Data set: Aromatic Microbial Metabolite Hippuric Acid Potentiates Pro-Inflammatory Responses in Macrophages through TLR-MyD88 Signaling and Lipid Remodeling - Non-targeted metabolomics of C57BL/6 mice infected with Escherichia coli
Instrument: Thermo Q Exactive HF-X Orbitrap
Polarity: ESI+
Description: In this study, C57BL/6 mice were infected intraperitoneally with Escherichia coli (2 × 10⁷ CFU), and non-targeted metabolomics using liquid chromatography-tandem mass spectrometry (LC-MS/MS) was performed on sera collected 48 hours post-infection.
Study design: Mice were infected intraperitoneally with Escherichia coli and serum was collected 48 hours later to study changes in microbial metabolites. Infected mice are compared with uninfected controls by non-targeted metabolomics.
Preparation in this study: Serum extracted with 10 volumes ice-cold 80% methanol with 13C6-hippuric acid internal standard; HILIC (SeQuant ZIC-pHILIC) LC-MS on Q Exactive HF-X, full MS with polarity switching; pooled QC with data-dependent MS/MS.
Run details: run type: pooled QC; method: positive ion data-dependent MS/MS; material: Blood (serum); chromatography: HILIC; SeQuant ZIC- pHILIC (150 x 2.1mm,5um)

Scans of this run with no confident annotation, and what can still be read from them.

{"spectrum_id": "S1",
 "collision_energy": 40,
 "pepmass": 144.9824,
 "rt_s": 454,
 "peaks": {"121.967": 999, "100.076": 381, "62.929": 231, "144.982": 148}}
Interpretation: Likely inorganic or metal-containing ion. A better scan would help confirm this.

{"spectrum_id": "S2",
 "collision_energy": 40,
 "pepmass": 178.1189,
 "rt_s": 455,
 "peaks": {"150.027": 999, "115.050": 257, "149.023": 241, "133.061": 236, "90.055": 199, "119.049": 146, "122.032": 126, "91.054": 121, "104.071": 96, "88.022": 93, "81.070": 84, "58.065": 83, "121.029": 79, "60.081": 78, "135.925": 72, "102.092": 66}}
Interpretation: Ion formula C6H16N3O3+; adduct and structure open. Another ion of the same compound would help confirm this.

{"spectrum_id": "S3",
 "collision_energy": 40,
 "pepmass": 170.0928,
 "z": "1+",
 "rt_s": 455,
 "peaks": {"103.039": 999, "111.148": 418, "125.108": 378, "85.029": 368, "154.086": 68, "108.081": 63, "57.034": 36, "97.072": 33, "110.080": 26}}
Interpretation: Ion formula C7H12N3O2+; adduct and structure open. A better scan would help confirm this. Much of the strong signal is not assigned to this ion.

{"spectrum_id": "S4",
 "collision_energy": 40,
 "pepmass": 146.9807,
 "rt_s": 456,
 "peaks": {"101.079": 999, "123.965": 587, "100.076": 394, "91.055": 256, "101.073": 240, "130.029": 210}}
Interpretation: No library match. No formula scored well. The spectrum may be mixed.

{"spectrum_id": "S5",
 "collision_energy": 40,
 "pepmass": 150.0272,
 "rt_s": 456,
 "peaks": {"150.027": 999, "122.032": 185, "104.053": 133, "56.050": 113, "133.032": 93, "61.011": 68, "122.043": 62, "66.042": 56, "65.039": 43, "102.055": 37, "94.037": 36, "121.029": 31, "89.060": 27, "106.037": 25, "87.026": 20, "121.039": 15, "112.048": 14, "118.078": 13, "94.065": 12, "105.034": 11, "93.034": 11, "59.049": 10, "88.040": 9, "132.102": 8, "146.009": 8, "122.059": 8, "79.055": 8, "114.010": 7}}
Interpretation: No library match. No formula scored well. Neutral losses: CO to 122.032, CO2 to 106.037.

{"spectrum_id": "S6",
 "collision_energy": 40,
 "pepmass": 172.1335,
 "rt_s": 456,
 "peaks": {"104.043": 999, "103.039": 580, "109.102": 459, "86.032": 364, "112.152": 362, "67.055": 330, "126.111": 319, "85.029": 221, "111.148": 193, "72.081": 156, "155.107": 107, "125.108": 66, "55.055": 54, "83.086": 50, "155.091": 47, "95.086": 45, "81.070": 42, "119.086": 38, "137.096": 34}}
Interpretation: Best ion formula, uncertain: C9H18NO2+. The spectrum may be mixed.

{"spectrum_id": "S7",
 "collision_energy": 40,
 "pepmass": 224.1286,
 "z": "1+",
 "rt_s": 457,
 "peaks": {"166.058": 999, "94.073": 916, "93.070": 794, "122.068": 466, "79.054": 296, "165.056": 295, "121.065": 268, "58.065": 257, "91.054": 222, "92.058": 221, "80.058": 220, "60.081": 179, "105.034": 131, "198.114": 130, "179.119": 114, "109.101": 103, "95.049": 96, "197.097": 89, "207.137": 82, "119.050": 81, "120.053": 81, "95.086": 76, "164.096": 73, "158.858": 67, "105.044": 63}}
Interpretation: Best ion formula, uncertain: C12H18NO3+. Much of the strong signal is not assigned to this ion.

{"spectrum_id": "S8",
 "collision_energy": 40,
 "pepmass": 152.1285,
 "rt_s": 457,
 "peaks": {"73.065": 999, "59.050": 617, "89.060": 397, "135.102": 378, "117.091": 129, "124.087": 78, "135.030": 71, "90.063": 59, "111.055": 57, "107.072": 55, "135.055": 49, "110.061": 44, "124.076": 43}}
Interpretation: [M+NH4]+ of C6H14O3; a weak lead is 2-(2-Ethoxyethoxy)ethanol, CCOCCOCCO or something close to it. Likely class: Organooxygen compounds.
Structure candidates for C6H14O3 [M+NH4]+, most likely first: 47% 2-(2-Ethoxyethoxy)ethanol, CCOCCOCCO; 53% something else
Annotated peaks: 59.050 C3H7O+; 73.065 C4H9O+; 89.060 C4H9O2+; 117.091 C6H13O2+; 135.102 C6H15O3+
